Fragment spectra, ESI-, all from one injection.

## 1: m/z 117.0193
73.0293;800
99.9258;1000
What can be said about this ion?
Composition C4H5O4-; not identified further.

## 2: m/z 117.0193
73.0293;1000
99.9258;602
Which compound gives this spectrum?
Composition C4H5O4-; not identified further. Estimated probability 1.00.
Annotated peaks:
m/z 73.0293 C3H5O2- (loss of CO2)

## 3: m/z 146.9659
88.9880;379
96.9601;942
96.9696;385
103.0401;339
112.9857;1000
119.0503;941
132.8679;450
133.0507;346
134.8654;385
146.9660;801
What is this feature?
Unassigned.

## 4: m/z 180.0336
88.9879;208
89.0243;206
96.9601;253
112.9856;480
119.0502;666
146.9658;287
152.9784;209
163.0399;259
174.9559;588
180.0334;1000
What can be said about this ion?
Ion formula probably C5H10NO4S-. Some main peaks are unassigned, so the spectrum may be mixed.

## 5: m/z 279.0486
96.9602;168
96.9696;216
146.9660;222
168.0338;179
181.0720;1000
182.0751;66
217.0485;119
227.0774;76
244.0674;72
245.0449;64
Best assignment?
Ion formula probably C6H16O10P-. Estimated probability 0.53.
Annotated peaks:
m/z 96.9696 H2O4P-
m/z 181.0720 C6H13O6- (loss of H3PO4)
m/z 217.0485 C5H14O7P- (loss of CH2O3)

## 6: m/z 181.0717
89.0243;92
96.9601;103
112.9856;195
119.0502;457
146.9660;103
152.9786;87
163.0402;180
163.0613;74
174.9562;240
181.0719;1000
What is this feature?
Likely formula C6H14O6 ([M-H]-, ion C6H13O6-). Some main peaks are unassigned, so the spectrum may be mixed.

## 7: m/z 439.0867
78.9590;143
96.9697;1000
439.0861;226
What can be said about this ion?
Likely formula C12H25O15P ([M-H]-, ion C12H24O15P-). Estimated probability 0.98.
Annotated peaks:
m/z 78.9590 O3P-
m/z 96.9697 H2O4P-
m/z 439.0861 C12H24O15P- (precursor)
Ranked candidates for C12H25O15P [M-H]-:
O=P(O)(O)OC(O)C(O)C(O)C(O)C(O)COC1OC(CO)C(O)C(O)C1O (in silico): 7%
O=P(O)(O)OCC(O)C(O)C(O)C(O)C(O)OCC1OC(O)C(O)C(O)C1O (in silico): 3%
something else: 90%

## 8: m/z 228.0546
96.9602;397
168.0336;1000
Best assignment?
Composition C6H14NO6S-; not identified further. Likely class: Organic sulfuric acids and derivatives. Estimated probability 1.00.
Annotated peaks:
m/z 96.9602 HO4S-
m/z 168.0336 C4H10NO4S- (loss of C2H4O2)

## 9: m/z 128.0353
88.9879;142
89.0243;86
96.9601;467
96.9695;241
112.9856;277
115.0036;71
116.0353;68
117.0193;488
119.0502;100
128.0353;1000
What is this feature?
No confident match or formula.

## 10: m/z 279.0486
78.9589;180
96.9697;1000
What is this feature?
Ion formula probably C6H16O10P-. Estimated probability 0.84.
Annotated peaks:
m/z 78.9589 O3P-
m/z 96.9697 H2O4P-

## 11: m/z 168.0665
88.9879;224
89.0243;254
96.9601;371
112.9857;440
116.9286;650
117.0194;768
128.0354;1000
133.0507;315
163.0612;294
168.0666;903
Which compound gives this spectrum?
Ion formula probably C8H10NO3-. Some main peaks are unassigned, so the spectrum may be mixed.

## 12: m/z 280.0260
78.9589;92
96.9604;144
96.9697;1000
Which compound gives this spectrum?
Likely inorganic or metal-containing ion. Estimated probability 0.80.

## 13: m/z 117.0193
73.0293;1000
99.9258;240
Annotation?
Composition C4H5O4-; not identified further. Estimated probability 1.00.
Annotated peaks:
m/z 73.0293 C3H5O2- (loss of CO2)

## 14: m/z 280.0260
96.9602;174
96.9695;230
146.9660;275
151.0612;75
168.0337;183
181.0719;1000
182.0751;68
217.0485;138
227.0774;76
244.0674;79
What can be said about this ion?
Likely inorganic or metal-containing ion. This scan alone may not settle the call. Estimated probability 0.78.

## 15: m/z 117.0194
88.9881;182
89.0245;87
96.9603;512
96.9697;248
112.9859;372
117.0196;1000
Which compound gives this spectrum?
Composition C4H5O4-; not identified further.
